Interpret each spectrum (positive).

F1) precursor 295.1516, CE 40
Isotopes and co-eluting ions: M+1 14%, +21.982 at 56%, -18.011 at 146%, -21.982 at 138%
295.1513	100	C14H24NaO5+ precursor
277.1415	3	C14H22NaO4+ (H2O lost)
277.0857	2
264.1283	1
263.1252	6	C13H20NaO4+ (CH4O lost)
263.0653	2
248.8995	1
235.0760	1
174.9005	1
151.0379	2	C6H8NaO3+
121.1010	1	C9H13+
113.0594	1	C6H9O2+
109.1012	2	C8H13+
109.0649	1	C7H9O+
105.0699	2	C8H9+
95.0858	2	C7H11+
90.9769	2
84.9604	4
81.0703	3	C6H9+
81.0340	1	C5H5O+
67.0550	1	C5H7+
55.0550	1	C4H7+
Ion formula probably C14H24NaO5+. This ion alone may not settle the call. Retention 5.8 min.

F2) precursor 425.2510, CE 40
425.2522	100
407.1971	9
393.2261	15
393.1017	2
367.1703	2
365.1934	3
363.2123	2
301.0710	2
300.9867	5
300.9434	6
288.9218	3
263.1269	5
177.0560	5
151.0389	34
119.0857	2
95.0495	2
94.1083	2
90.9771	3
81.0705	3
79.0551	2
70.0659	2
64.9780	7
Mass differences fit CH4O to 393.2261. Small ions: 119.0857 C9H11+, 95.0495 C6H7O+, 81.0705 C6H9+, 79.0551 C6H7+, 70.0659 C4H8N+. The spectrum may be mixed. Retention 5.8 min.

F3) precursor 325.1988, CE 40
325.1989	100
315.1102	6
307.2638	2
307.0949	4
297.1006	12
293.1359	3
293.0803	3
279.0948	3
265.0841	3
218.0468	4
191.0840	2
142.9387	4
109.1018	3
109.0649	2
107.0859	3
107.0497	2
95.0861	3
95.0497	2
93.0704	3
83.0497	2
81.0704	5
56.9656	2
Small ions: 109.1018 C8H13+, 107.0859 C8H11+, 107.0497 C7H7O+, 95.0861 C7H11+, 95.0497 C6H7O+, 93.0704 C7H9+, 83.0497 C5H7O+, 81.0704 C6H9+. The spectrum may be mixed. Retention 5.8 min.

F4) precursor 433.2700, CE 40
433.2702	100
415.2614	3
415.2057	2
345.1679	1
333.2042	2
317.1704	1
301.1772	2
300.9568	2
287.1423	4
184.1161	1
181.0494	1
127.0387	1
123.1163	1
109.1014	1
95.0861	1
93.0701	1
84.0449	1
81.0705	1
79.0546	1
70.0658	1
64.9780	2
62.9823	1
Mass differences fit H2O to 415.2614. Small ions: 109.1014 C8H13+, 95.0861 C7H11+, 93.0701 C7H9+, 84.0449 C4H6NO+, 81.0705 C6H9+, 79.0546 C6H7+, 70.0658 C4H8N+. Often a marker: 84.0449 (glutamate or glutamine fragment), 70.0658 (proline immonium); isomers are possible. The spectrum may be mixed. Retention 5.8 min.

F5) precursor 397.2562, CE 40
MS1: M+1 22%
397.2556	100	C20H38NaO6+ precursor
379.2954	1
379.2455	1	C20H36NaO5+ (H2O lost)
367.2459	1	C19H36NaO5+ (CH2O lost)
337.2351	1	C18H34NaO4+ (C2H4O2 lost)
309.2037	1	C16H30NaO4+ (C4H8O2 lost)
239.1257	1	C11H20NaO4+
225.1099	1	C10H18NaO4+
214.2021	2
214.1769	1
Likely formula C20H38O6 ([M+Na]+, ion C20H38NaO6+). Retention 5.8 min.

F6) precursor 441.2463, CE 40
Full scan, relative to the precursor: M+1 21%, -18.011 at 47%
441.2459	100	C21H38NaO8+ precursor
409.2218	2	C20H34NaO7+ (CH4O lost)
397.2569	1	C20H38NaO6+ (CO2 lost)
283.1169	1	C12H20NaO6+
218.0042	2
203.0533	1	C6H12NaO6+
163.0759	1	C10H11O2+
131.0493	1	C9H7O+
64.9779	1
58.9611	1
Ion formula probably C21H38NaO8+. This ion alone may not settle the call. Retention 5.8 min.

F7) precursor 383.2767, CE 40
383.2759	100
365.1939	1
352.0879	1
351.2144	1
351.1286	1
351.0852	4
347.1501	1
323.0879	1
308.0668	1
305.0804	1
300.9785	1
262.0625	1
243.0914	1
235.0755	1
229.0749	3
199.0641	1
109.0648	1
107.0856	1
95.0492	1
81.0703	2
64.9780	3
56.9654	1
Small ions: 107.0856 C8H11+, 81.0703 C6H9+. The spectrum may be mixed. Retention 5.8 min.

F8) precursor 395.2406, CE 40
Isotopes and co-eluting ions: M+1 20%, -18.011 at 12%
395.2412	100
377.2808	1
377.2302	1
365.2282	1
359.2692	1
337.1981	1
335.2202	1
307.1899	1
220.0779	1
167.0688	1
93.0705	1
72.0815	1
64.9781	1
Ion formula probably C20H36NaO6+. Retention 5.8 min.

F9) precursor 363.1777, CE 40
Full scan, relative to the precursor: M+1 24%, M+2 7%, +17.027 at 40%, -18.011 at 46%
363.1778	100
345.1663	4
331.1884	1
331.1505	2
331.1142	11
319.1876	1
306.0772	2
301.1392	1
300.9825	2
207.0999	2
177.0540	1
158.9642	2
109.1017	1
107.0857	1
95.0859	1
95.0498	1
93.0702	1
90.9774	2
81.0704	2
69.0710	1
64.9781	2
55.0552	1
Ion formula probably C18H28NaO6+. This scan alone may not settle the call. Retention 5.8 min.

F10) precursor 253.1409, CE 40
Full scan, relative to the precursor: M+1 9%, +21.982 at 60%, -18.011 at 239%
253.1419	100	C12H22NaO4+ precursor
235.1698	3
235.1335	4
225.0798	9
221.1152	9	C11H18NaO3+ (CH4O lost)
217.1553	4
217.1268	6
207.1142	6
133.1011	3	C10H13+
119.0858	3	C9H11+
109.1015	3	C8H13+
109.0653	3	C7H9O+
107.0859	3	C8H11+
105.0703	3	C8H9+
95.0860	4	C7H11+
93.0701	2	C7H9+
91.0548	3	C7H7+
84.9603	5
81.0704	5	C6H9+
69.0706	3	C5H9+
67.0549	3	C5H7+
56.9657	3
Likely formula C12H22O4 ([M+Na]+, ion C12H22NaO4+). This scan alone may not settle the call. Retention 5.8 min.

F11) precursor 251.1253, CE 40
251.1264	100	C12H20NaO4+ precursor
241.0243	3
233.1549	5
233.1174	4
233.0810	5
223.0756	3
219.1010	5
177.0549	5
145.1021	3	C11H13+
135.0807	3	C9H11O+
131.0854	3	C10H11+
121.1013	3	C9H13+
119.0856	3	C9H11+
109.1013	3	C8H13+
105.0703	5	C8H9+
95.0860	5	C7H11+
93.0705	6	C7H9+
91.0547	4	C7H7+
88.0762	5
81.0707	7	C6H9+
79.0549	3	C6H7+
55.0550	3	C4H7+
Ion formula probably C12H20NaO4+. The spectrum may be mixed. Retention 5.8 min.

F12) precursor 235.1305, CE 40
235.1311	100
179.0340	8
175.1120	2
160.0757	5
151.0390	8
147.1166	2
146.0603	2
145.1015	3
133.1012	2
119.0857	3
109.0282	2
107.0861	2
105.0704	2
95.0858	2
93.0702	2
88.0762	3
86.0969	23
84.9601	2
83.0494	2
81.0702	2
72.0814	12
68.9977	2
Small ions: 107.0861 C8H11+, 95.0858 C7H11+, 93.0702 C7H9+, 88.0762 C4H10NO+, 86.0969 C5H12N+, 83.0494 C5H7O+, 81.0702 C6H9+, 72.0814 C4H10N+. Often a marker: 86.0969 (leucine or isoleucine immonium); isomers are possible. The spectrum may be mixed. Retention 5.8 min.

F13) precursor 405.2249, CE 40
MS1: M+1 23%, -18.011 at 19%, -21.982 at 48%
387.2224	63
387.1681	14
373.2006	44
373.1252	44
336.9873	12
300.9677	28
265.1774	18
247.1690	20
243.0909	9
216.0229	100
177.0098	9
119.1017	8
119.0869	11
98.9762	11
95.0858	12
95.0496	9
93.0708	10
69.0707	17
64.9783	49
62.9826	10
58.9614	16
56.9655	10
Mass differences fit CH4O to 373.2006. Small ions: 95.0858 C7H11+, 95.0496 C6H7O+, 93.0708 C7H9+, 69.0707 C5H9+. Retention 5.9 min.

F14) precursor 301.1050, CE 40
301.1053	100	C15H18NaO5+ precursor
286.0475	7
269.1356	12
269.0810	17
258.0524	7
241.0869	11	C15H13O3+ (H5NaO2 lost)
226.0630	4
213.9643	17
213.9376	10
177.0554	5	C10H9O3+
159.1167	4	C12H15+
157.1016	4	C12H13+
149.0601	4	C9H9O2+
145.1013	4	C11H13+
133.1014	4	C10H13+
119.0859	5	C9H11+
105.0703	5	C8H9+
95.0860	5	C7H11+
95.0496	7	C6H7O+
93.0704	5	C7H9+
81.0705	6	C6H9+
64.9782	6
Ion formula probably C15H18NaO5+. This scan alone may not settle the call. The spectrum may be mixed. Retention 5.9 min.

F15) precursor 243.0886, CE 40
243.0878	100	C12H11N4O2+ precursor
230.0789	2
229.0744	53
217.0756	3
216.0769	23	C11H10N3O2+ (HCN lost)
211.0633	7
201.0813	2
200.0822	5	C11H10N3O+ (HNCO lost)
199.0646	7
198.0664	15	C11H8N3O+ (CH3NO lost)
197.0132	2
185.0487	1
183.0684	2
181.0536	3
173.0910	1
172.0870	31	C10H10N3+ (C2HNO2 lost)
171.0511	1
170.0717	4	C10H8N3+ (C2H3NO2 lost)
155.0386	1
145.0757	3	C9H9N2+ (C3H2N2O2 lost)
56.9656	4
The ion is C12H11N4O2+. Likely class: Pteridines and derivatives. This scan alone may not settle the call. The spectrum may be mixed. Retention 5.9 min.

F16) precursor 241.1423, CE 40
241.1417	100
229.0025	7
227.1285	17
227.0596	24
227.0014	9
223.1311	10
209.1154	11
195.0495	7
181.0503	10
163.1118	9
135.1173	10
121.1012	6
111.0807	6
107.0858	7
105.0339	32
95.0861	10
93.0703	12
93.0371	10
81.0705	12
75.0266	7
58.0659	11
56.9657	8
Small ions: 135.1173 C10H15+, 121.1012 C9H13+, 111.0807 C7H11O+, 107.0858 C8H11+, 95.0861 C7H11+, 93.0703 C7H9+, 81.0705 C6H9+, 58.0659 C3H8N+. The spectrum may be mixed. Retention 5.9 min.

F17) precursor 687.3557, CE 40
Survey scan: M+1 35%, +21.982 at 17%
687.3558	100	C32H56NaO14+ precursor
650.1008	3
634.7546	2
525.3044	19	C26H46NaO9+
500.2973	2
363.2511	4	C20H36NaO4+
347.2545	3
347.0972	3
345.2400	8	C20H34NaO3+
300.9539	4
215.1901	15
215.1637	11
203.0531	4	C6H12NaO6+
185.0430	6	C6H10NaO5+
102.0714	2
69.8819	2
65.0803	2
58.9508	2
55.0549	2	C4H7+
Ion formula probably C32H56NaO14+. Retention 5.9 min.

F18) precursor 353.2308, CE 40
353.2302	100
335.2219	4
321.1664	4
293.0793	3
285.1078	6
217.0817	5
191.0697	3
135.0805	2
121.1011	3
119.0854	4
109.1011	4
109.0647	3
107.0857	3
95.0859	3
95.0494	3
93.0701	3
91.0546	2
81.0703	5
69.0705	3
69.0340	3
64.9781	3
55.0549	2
Mass differences fit H2O to 335.2219. Small ions: 121.1011 C9H13+, 119.0854 C9H11+, 109.1011 C8H13+, 107.0857 C8H11+, 95.0859 C7H11+, 95.0494 C6H7O+, 93.0701 C7H9+, 91.0546 C7H7+, 81.0703 C6H9+, 69.0705 C5H9+, 69.0340 C4H5O+, 55.0549 C4H7+. Often a marker: 91.0546 (benzyl or tropylium); isomers are possible. The spectrum may be mixed. Retention 5.9 min.

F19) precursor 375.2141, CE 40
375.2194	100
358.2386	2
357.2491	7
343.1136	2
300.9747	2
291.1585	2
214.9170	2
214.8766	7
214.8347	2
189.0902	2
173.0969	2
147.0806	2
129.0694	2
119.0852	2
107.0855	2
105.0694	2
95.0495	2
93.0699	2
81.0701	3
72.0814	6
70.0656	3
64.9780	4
Small ions: 119.0852 C9H11+, 107.0855 C8H11+, 105.0694 C8H9+, 95.0495 C6H7O+, 93.0699 C7H9+, 81.0701 C6H9+, 72.0814 C4H10N+, 70.0656 C4H8N+. Often a marker: 70.0656 (proline immonium); isomers are possible. The spectrum may be mixed. Retention 5.9 min.

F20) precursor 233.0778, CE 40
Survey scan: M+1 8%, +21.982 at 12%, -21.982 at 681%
233.0778	100	C11H14NaO4+ precursor
215.1436	2
215.1072	2
215.0686	2	C11H12NaO3+ (H2O lost)
189.0909	3
187.1124	2
187.0766	2
174.0658	2	C9H11NaO2+•
173.1326	2
173.0965	3
163.1122	2
159.1174	2
147.0801	2	C10H11O+ (CH3NaO3 lost)
145.1009	4
145.0647	2	C10H9O+ (CH5NaO3 lost)
131.0859	2	C10H11+
129.0701	2	C10H9+
119.0857	2	C9H11+
107.0862	2	C8H11+
105.0702	3	C8H9+
93.0703	2	C7H9+
91.0549	2	C7H7+
Likely formula C11H14O4 ([M+Na]+, ion C11H14NaO4+). Retention 5.9 min.

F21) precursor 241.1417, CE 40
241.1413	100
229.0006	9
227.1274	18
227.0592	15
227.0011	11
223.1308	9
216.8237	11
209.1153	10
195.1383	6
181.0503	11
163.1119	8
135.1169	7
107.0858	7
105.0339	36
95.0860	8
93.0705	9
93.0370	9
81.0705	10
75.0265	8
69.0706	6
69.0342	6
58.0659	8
Ion formula probably C11H22NaO4+. This scan alone may not settle the call. The spectrum may be mixed. Retention 5.9 min.

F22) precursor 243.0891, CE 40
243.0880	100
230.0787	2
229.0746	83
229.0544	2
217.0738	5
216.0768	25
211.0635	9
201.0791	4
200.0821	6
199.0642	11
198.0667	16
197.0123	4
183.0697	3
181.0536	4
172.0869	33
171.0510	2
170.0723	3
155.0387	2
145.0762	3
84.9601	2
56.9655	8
Small ions: 172.0869 C10H10N3+. The spectrum may be mixed. Retention 5.9 min.

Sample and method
Organism or sample type: Triticum aestivum
Acquired on: Thermo Q Exactive HF-X Orbitrap
This injection: strain: Zhengmai 7698; method: positive polarity, C18; material: grain; extract: 80% methanol; cultivar: ZM7698; chromatography: Reversed phase; Thermo Hypersil GOLD C18 (100 x 2.1mm, 1.9um)
Study: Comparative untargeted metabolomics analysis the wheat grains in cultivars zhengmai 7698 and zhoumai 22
